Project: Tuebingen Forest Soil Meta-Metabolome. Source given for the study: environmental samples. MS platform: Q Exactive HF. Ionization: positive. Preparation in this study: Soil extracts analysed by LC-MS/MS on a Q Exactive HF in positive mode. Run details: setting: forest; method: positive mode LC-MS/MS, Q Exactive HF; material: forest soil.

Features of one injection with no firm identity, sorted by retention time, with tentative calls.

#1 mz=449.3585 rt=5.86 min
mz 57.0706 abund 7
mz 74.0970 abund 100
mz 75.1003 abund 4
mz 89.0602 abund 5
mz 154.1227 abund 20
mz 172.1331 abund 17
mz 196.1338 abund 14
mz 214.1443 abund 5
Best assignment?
Low-mass fragments fit 154.1227 C9H16NO+, 89.0602 C4H9O2+, 74.0970 C4H12N+. Tentative formulas, best first: C23H49N2O6+ (score 0.27, explains 54%).

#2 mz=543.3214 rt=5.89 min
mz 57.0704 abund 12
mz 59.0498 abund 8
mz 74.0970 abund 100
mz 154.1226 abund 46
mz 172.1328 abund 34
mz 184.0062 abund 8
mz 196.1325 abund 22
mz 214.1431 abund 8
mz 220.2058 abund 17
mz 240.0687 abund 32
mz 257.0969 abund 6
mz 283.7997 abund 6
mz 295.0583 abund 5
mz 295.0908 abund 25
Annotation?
Low-mass fragments fit 74.0970 C4H12N+, 59.0498 C3H7O+, 57.0704 C4H9+.

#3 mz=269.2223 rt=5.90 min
mz 58.0658 abund 5 (C3H8N+)
mz 67.0547 abund 8 (C5H7+)
mz 69.0706 abund 10 (C5H9+)
mz 81.0705 abund 11 (C6H9+)
mz 83.0862 abund 6 (C6H11+)
mz 93.0703 abund 7 (C7H9+)
mz 95.0860 abund 12 (C7H11+)
mz 109.1015 abund 7 (C8H13+)
mz 121.1017 abund 5 (C9H13+)
mz 156.1387 abund 6 (C9H18NO+)
mz 210.1852 abund 100 (C13H24NO+ (loss of C2H5NO))
mz 211.1891 abund 15
mz 227.2117 abund 6 (C13H27N2O+ (loss of C2H2O))
mz 252.1959 abund 15 (C15H26NO2+ (loss of NH3))
What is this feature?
Best ion formula, uncertain: C15H29N2O2+.

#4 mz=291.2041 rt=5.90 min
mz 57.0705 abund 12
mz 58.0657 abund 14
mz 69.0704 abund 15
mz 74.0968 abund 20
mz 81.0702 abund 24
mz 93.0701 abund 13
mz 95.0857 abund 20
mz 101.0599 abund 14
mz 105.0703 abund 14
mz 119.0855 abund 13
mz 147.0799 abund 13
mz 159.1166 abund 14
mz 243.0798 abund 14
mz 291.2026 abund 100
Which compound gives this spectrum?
Low-mass fragments fit 101.0599 C5H9O2+, 95.0857 C7H11+, 93.0701 C7H9+, 81.0702 C6H9+, 74.0968 C4H12N+, 69.0704 C5H9+, 58.0657 C3H8N+, 57.0705 C4H9+.

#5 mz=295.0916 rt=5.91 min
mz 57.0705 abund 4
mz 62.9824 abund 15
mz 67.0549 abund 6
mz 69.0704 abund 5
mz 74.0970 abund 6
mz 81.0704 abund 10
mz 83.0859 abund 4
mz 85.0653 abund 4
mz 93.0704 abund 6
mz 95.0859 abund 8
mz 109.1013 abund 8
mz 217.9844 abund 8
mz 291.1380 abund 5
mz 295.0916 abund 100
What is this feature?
Low-mass fragments fit 109.1013 C8H13+, 95.0859 C7H11+, 93.0704 C7H9+, 85.0653 C5H9O+, 83.0859 C6H11+, 81.0704 C6H9+, 74.0970 C4H12N+, 69.0704 C5H9+, 67.0549 C5H7+, 57.0705 C4H9+.

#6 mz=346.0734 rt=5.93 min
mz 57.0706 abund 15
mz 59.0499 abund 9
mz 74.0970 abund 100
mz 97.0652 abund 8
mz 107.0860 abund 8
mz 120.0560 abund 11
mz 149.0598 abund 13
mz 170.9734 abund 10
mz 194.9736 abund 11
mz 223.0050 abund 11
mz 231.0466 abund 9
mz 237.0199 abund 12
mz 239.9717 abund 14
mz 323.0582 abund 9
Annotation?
Low-mass fragments fit 120.0560 C6H6N3+, 107.0860 C8H11+, 97.0652 C6H9O+, 74.0970 C4H12N+. Tentative formulas, best first: C12H17ClN5O3S+ (score 0.10, explains 76%).

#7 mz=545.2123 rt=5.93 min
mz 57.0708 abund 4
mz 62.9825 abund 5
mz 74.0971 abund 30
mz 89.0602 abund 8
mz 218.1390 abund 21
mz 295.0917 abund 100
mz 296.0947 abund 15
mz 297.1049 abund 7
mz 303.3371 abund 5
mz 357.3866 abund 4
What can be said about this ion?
Low-mass fragments fit 89.0602 C4H9O2+, 74.0971 C4H12N+.

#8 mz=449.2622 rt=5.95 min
mz 55.0548 abund 17 (C4H7+)
mz 57.0705 abund 13 (C4H9+)
mz 58.0659 abund 36 (C3H8N+)
mz 73.0654 abund 86 (C4H9O+)
mz 74.0970 abund 100 (C4H12N+)
mz 81.0703 abund 11 (C6H9+)
mz 84.0809 abund 9 (C5H10N+)
mz 123.1171 abund 9 (C9H15+)
mz 140.1434 abund 36 (C9H18N+)
mz 141.0159 abund 21 (C4H6NaO4+)
mz 263.1259 abund 21 (C13H20NaO4+)
mz 280.1517 abund 10
mz 310.1237 abund 17
mz 402.2597 abund 10
Identity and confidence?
Likely formula C22H38N2O6 ([M+Na]+, ion C22H38N2NaO6+). This ion alone may not settle the call.

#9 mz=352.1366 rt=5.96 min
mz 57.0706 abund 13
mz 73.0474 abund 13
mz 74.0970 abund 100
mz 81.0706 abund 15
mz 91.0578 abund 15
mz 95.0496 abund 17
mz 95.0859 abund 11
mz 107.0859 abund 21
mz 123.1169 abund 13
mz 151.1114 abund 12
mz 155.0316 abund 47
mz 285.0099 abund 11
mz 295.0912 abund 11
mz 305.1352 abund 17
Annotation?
Low-mass fragments fit 123.1169 C9H15+, 107.0859 C8H11+, 95.0859 C7H11+, 95.0496 C6H7O+, 81.0706 C6H9+, 74.0970 C4H12N+. Tentative formulas, best first: C15H23NNaO7+ (score 0.12, explains 58%).

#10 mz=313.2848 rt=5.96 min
mz 57.0706 abund 11 (C4H9+)
mz 74.0970 abund 100 (C4H12N+)
mz 79.0548 abund 6 (C6H7+)
mz 81.0704 abund 6 (C6H9+)
mz 95.0859 abund 7 (C7H11+)
mz 97.0288 abund 13 (C5H5O2+)
mz 109.1013 abund 6 (C8H13+)
mz 147.0803 abund 6 (C10H11O+)
mz 159.0804 abund 49
mz 160.0837 abund 6
mz 161.0970 abund 7 (C11H13O+)
mz 185.0962 abund 19
mz 187.1120 abund 6
mz 211.1110 abund 5
Annotation?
Best ion formula, uncertain: C18H37N2O2+. This ion alone may not settle the call.

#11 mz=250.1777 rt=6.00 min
mz 57.0706 abund 17 (C4H9+)
mz 59.0498 abund 35 (C3H7O+)
mz 69.0341 abund 56 (C4H5O+)
mz 81.0706 abund 19 (C6H9+)
mz 95.0859 abund 25 (C7H11+)
mz 109.1014 abund 17 (C8H13+)
mz 113.0601 abund 24 (C6H9O2+)
mz 133.0652 abund 28
mz 149.0596 abund 89
mz 159.0806 abund 27
mz 205.1222 abund 60
mz 218.2307 abund 20
mz 233.1166 abund 34
mz 250.1781 abund 100 (C13H25NNaO2+ (precursor))
Annotation?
Composition C13H25NNaO2+; not identified further. Class: Fatty Acyls. This ion alone may not settle the call.

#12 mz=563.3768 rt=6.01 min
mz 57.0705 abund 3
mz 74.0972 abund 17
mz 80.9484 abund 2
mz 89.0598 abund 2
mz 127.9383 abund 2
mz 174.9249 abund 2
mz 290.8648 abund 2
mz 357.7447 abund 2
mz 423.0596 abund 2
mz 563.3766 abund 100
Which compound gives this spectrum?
Best ion formula, uncertain: C27H56NaO10+. This ion alone may not settle the call.

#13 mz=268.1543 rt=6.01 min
mz 57.0705 abund 8 (C4H9+)
mz 67.0548 abund 7 (C5H7+)
mz 69.0341 abund 100 (C4H5O+)
mz 69.0704 abund 8 (C5H9+)
mz 74.0971 abund 13 (C4H12N+)
mz 81.0705 abund 11 (C6H9+)
mz 93.0701 abund 7 (C7H9+)
mz 95.0858 abund 10 (C7H11+)
mz 107.0854 abund 6 (C8H11+)
mz 109.1011 abund 9 (C8H13+)
mz 113.0600 abund 84 (C6H9O2+)
mz 114.0629 abund 7
mz 218.8286 abund 6
mz 250.1771 abund 9
Annotation?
Likely formula C14H21NO4 ([M+H]+, ion C14H22NO4+).

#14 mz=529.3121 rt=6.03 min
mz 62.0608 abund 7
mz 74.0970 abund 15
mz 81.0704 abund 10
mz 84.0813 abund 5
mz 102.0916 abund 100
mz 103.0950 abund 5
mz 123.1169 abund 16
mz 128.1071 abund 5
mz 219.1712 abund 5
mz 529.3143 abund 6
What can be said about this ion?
Low-mass fragments fit 128.1071 C7H14NO+, 123.1169 C9H15+, 102.0916 C5H12NO+, 84.0813 C5H10N+, 81.0704 C6H9+, 74.0970 C4H12N+. Tentative formulas, best first: C26H45N2O9+ (score 0.28, explains 80%).

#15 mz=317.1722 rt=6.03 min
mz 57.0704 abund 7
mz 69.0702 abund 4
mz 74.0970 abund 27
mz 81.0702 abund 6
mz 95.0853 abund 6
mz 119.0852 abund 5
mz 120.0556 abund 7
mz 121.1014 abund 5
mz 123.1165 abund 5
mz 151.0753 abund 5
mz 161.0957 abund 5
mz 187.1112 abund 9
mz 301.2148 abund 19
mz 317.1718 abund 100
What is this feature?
Low-mass fragments fit 121.1014 C9H13+, 120.0556 C6H6N3+, 81.0702 C6H9+, 74.0970 C4H12N+, 69.0702 C5H9+, 57.0704 C4H9+.

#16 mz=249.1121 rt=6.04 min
mz 71.0498 abund 10 (C4H7O+)
mz 99.0444 abund 29 (C5H7O2+)
mz 107.0495 abund 10 (C7H7O+)
mz 121.0286 abund 35 (C7H5O2+)
mz 135.0805 abund 13 (C9H11O+)
mz 147.0441 abund 23 (C9H7O2+)
mz 147.0804 abund 28 (C10H11O+)
mz 149.0597 abund 100 (C9H9O2+)
mz 150.0631 abund 10
mz 175.0754 abund 97 (C11H11O2+ (loss of C3H6O2))
mz 175.1116 abund 39 (C12H15O+ (loss of C2H2O3))
mz 176.0788 abund 14
mz 203.1066 abund 36 (C13H15O2+ (loss of CH2O2))
mz 221.1171 abund 17 (C13H17O3+ (loss of CO))
Annotation?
Likely formula C14H16O4 ([M+H]+, ion C14H17O4+).

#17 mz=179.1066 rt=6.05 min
mz 55.0549 abund 28 (C4H7+)
mz 57.0341 abund 28 (C3H5O+)
mz 83.0860 abund 97 (C6H11+ (loss of C5H4O2))
mz 95.0862 abund 18 (C7H11+ (loss of C4H4O2))
mz 100.1125 abund 100
mz 105.0702 abund 54 (C8H9+ (loss of C3H6O2))
mz 109.0650 abund 21 (C7H9O+ (loss of C4H6O))
mz 111.9688 abund 17
mz 121.1015 abund 22 (C9H13+ (loss of C2H2O2))
mz 133.0649 abund 72 (C9H9O+ (loss of C2H6O))
mz 151.0755 abund 21 (C9H11O2+ (loss of C2H4))
mz 161.0962 abund 26 (C11H13O+ (loss of H2O))
mz 174.9854 abund 19
mz 179.1061 abund 21 (C11H15O2+ (precursor))
What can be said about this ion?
Likely formula C11H14O2 ([M+H]+, ion C11H15O2+).

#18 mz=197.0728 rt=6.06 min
mz 69.0705 abund 11 (C5H9+)
mz 74.0970 abund 82
mz 83.0860 abund 13 (C6H11+)
mz 95.0859 abund 11 (C7H11+)
mz 100.0760 abund 22
mz 105.0703 abund 70 (C8H9+ (loss of C3H5ClO))
mz 106.9922 abund 10
mz 125.0030 abund 13
mz 128.9507 abund 19
mz 133.0649 abund 100 (C9H9O+ (loss of C2H5Cl))
mz 146.9615 abund 12
mz 169.0413 abund 43 (C9H10ClO+ (loss of C2H4))
mz 171.0383 abund 14
mz 197.0729 abund 28 (C11H14ClO+ (precursor))
What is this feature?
Best ion formula, uncertain: C11H14ClO+.

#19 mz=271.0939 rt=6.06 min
mz 57.0705 abund 12 (C4H9+)
mz 67.0548 abund 9 (C5H7+)
mz 69.0704 abund 18 (C5H9+)
mz 70.0658 abund 8
mz 74.0968 abund 12
mz 81.0702 abund 12 (C6H9+)
mz 88.0760 abund 12
mz 95.0857 abund 22 (C7H11+)
mz 97.0648 abund 8 (C6H9O+)
mz 105.0702 abund 8 (C8H9+)
mz 106.0863 abund 12
mz 109.1014 abund 10 (C8H13+)
mz 120.0558 abund 100
mz 271.0932 abund 15 (C14H16NaO4+ (precursor))
What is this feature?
Likely formula C14H16O4 ([M+Na]+, ion C14H16NaO4+). This ion alone may not settle the call.

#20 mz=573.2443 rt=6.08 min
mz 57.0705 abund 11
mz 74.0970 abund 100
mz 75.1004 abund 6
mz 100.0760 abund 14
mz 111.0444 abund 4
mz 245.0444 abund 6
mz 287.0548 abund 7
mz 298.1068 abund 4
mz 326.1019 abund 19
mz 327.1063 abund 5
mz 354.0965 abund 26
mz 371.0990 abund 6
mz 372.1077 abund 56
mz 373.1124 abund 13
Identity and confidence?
Low-mass fragments fit 100.0760 C5H10NO+, 74.0970 C4H12N+, 57.0705 C4H9+.

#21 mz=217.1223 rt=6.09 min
mz 67.0548 abund 53 (C5H7+)
mz 80.9482 abund 9
mz 95.0496 abund 100 (C6H7O+)
mz 105.0699 abund 7 (C8H9+)
mz 107.0490 abund 8 (C7H7O+)
mz 135.0802 abund 15 (C9H11O+ (loss of C5H6O))
mz 147.0802 abund 8 (C10H11O+ (loss of C4H6O))
mz 155.0696 abund 8
mz 161.0960 abund 16 (C11H13O+ (loss of C3H4O))
mz 173.0962 abund 7 (C12H13O+ (loss of C2H4O))
mz 189.0905 abund 8
mz 194.9441 abund 16
mz 201.1273 abund 7
mz 217.1245 abund 21 (C14H17O2+ (precursor))
What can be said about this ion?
Likely formula C14H16O2 ([M+H]+, ion C14H17O2+).

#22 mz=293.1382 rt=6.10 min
mz 58.0658 abund 11
mz 67.0548 abund 11 (C5H7+)
mz 69.0705 abund 17 (C5H9+)
mz 79.0548 abund 11 (C6H7+)
mz 81.0705 abund 20 (C6H9+)
mz 93.0704 abund 9 (C7H9+)
mz 95.0858 abund 14 (C7H11+)
mz 97.0652 abund 100 (C6H9O+)
mz 98.0682 abund 9
mz 107.0859 abund 8 (C8H11+)
mz 109.1016 abund 9 (C8H13+)
mz 121.1011 abund 7 (C9H13+)
mz 235.0962 abund 11
mz 237.1484 abund 67 (C14H21O3+ (loss of C2O2))
Best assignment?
Best ion formula, uncertain: C16H21O5+.

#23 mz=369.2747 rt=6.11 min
mz 57.0705 abund 10 (C4H9+)
mz 69.0703 abund 4
mz 73.0473 abund 11
mz 74.0970 abund 100 (C4H12N+)
mz 81.0704 abund 4 (C6H9+)
mz 91.0579 abund 14
mz 133.0650 abund 4 (C9H9O+)
mz 169.0925 abund 9
mz 237.1481 abund 10
mz 250.1417 abund 6
mz 257.0711 abund 20
mz 285.0097 abund 9
mz 313.1344 abund 4
mz 326.1015 abund 4
Annotation?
Best ion formula, uncertain: C20H37N2O4+.

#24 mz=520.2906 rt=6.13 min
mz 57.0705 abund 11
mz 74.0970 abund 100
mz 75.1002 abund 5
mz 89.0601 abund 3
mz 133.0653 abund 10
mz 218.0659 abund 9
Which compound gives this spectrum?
Low-mass fragments fit 74.0970 C4H12N+, 57.0705 C4H9+.

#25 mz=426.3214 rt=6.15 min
mz 57.0707 abund 7 (C4H9+)
mz 58.0658 abund 17
mz 59.0498 abund 5 (C3H7O+)
mz 69.0341 abund 4
mz 74.0970 abund 61
mz 75.1003 abund 3
mz 81.0339 abund 4
mz 81.0703 abund 4
mz 95.0860 abund 3
mz 111.1170 abund 4
mz 133.0648 abund 100 (C9H9O+)
mz 169.1583 abund 8 (C11H21O+)
mz 218.8135 abund 5
What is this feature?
Composition C24H44NO5+; not identified further. A better scan would help confirm this.

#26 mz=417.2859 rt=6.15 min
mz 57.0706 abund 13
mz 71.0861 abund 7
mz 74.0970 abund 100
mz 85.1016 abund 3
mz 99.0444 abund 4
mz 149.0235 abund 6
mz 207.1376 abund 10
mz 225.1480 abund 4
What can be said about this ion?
Low-mass fragments fit 149.0235 C8H5O3+, 74.0970 C4H12N+, 71.0861 C5H11+. Tentative formulas, best first: C23H37N4O3+ (score 0.43, explains 65%).

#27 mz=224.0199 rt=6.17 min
mz 71.0861 abund 9
mz 81.0704 abund 6
mz 90.9770 abund 11
mz 95.0858 abund 7
mz 99.0810 abund 8
mz 100.1122 abund 6
mz 148.0216 abund 19 (C8H6NS+ (loss of C2H4OS))
mz 155.9747 abund 6
mz 162.0370 abund 20 (C9H8NS+ (loss of CH2OS))
mz 166.9857 abund 29 (C7H5NS2+•)
mz 167.9936 abund 43 (C7H6NS2+ (loss of C3H4O))
mz 181.0015 abund 11 (C8H7NS2+•)
mz 182.0093 abund 21 (C8H8NS2+ (loss of C2H2O))
mz 224.0197 abund 100 (C10H10NOS2+ (precursor))
What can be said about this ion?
Best ion formula, uncertain: C10H10NOS2+.
Structure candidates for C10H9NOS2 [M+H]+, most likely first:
- 1-(1,3-benzothiazol-2-ylsulfanyl)propan-2-one, CC(=O)CSc1nc2ccccc2s1 (0.49)
- none of these (0.51)

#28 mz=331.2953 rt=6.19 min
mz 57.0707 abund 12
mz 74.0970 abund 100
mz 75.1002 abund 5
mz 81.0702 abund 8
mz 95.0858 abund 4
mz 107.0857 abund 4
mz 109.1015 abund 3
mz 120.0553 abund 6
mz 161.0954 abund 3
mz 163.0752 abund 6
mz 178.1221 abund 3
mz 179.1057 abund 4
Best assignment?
Low-mass fragments fit 81.0702 C6H9+, 74.0970 C4H12N+. Tentative formulas, best first: C18H39N2O3+ (score 0.42, explains 52%).

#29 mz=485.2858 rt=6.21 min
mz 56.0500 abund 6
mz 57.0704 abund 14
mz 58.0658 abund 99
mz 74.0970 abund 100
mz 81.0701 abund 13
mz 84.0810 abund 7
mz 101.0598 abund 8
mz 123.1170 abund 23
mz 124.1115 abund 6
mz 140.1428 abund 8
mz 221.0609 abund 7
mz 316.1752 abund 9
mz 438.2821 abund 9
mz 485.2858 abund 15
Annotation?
Low-mass fragments fit 123.1170 C9H15+, 101.0598 C5H9O2+, 84.0810 C5H10N+, 81.0701 C6H9+, 74.0970 C4H12N+, 57.0704 C4H9+, 56.0500 C3H6N+.
